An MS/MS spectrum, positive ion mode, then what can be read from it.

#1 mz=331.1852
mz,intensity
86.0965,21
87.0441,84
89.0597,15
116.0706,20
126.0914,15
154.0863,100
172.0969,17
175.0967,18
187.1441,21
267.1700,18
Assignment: Best ion formula, uncertain: C15H27N2O6+. This ion alone may not settle the call. Retention time: 1.8 min.
Annotated peaks: 86.0965 C5H12N+; 87.0441 C4H7O2+; 89.0597 C4H9O2+; 116.0706 C5H10NO2+; 126.0914 C7H12NO+; 154.0863 C8H12NO2+; 172.0969 C8H14NO3+; 175.0967 C8H15O4+; 187.1441 C9H19N2O2+; 267.1700 C14H23N2O3+

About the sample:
Sample origin: Homo sapiens
Mass spectrometer: Q Exactive
Study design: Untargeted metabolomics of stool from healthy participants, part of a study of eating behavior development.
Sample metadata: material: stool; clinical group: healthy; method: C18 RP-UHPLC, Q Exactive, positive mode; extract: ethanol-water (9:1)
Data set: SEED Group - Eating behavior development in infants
